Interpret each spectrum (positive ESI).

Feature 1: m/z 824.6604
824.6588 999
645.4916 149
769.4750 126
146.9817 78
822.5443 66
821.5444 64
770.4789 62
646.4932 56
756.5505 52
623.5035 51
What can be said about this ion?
Tentative composition C46H91NNaO9+. Another ion of the same compound would help confirm this. Elutes at 828 s.

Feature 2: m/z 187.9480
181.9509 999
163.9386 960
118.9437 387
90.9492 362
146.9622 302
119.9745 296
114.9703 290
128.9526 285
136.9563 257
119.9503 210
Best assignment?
Reads as inorganic or metal-containing ion. Elutes at 899 s.

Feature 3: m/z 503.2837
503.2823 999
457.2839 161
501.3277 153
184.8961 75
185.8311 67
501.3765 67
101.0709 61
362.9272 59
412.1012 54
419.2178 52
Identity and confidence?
Small ions: 101.0709 C4H9N2O+. Elutes at 814 s.

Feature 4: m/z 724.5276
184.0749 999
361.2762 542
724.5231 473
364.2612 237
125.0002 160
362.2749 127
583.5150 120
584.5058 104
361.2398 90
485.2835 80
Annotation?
The ion is C41H75NO7P+. Class: Glycerophospholipids. Elutes at 699 s.

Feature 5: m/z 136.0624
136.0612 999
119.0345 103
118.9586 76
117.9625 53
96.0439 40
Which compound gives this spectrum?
Tentative composition C5H6N5+. Elutes at 702 s.

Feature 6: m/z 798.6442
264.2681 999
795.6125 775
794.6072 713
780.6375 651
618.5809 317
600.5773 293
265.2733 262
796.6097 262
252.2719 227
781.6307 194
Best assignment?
Tentative composition C46H88NO9+. This scan alone may not settle the call. Much of the strong signal is not assigned to this ion. Elutes at 735 s.

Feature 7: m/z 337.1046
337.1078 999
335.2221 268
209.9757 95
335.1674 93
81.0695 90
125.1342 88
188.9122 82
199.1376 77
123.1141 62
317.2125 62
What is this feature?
Small ions: 81.0695 C6H9+. Elutes at 785 s.

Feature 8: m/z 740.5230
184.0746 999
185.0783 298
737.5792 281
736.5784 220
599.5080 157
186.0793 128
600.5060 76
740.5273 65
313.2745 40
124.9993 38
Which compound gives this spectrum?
The ion is C41H75NO8P+. This scan alone may not settle the call. Elutes at 678 s.

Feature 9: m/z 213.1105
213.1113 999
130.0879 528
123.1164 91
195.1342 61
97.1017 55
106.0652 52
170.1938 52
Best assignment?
Small ions: 123.1164 C9H15+, 106.0652 C7H8N+, 97.1017 C7H13+. Elutes at 745 s.

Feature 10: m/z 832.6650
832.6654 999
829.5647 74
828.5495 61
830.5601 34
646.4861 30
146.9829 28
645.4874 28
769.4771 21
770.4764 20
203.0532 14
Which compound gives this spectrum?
Tentative composition C48H91NNaO8+. Elutes at 814 s.

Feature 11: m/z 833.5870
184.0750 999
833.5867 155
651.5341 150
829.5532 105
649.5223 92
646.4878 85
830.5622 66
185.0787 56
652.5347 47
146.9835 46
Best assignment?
Tentative composition C48H83NO8P+. What was isolated is the M+1 isotope of that ion. Elutes at 879 s.

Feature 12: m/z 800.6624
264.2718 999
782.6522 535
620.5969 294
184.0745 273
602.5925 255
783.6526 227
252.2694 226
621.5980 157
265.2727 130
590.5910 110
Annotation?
Tentative composition C46H90NO9+. The call may need more than this one scan. Elutes at 796 s.

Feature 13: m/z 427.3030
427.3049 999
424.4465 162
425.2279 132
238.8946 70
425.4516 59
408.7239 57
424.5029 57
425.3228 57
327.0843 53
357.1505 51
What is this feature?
No annotation. Elutes at 742 s.

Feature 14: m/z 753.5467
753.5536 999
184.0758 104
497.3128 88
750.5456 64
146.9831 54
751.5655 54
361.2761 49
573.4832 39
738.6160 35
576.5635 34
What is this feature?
Precursor loses C6H12O6 to 573.4832. Elutes at 754 s.

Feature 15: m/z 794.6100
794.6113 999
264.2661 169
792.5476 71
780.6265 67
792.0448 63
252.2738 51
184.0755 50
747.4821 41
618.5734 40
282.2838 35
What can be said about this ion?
Tentative composition C46H85NO7P+. This scan alone may not settle the call. Elutes at 732 s.

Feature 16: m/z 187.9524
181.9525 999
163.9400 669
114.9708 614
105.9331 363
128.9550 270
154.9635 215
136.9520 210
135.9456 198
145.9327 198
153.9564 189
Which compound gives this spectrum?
Reads as inorganic or metal-containing ion. Elutes at 900 s.

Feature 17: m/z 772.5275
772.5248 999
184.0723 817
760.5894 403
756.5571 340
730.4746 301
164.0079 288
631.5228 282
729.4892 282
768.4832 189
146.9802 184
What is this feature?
The ion is C43H76NNaO7P+. Another ion of the same compound would help confirm this. Elutes at 714 s.

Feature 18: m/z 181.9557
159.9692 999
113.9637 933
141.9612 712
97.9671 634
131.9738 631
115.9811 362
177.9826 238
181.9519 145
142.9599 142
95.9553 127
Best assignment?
Reads as inorganic or metal-containing ion. Elutes at 900 s.

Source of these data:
Species: Mus musculus
MS platform: maXis
Study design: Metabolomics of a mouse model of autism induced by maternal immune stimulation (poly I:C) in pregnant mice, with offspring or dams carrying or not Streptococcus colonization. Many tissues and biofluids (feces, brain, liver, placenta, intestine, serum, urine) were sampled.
Material: brain
Treatment: saline, no Streptococcus
Dataset: CalTech murine model autism study 2nd set
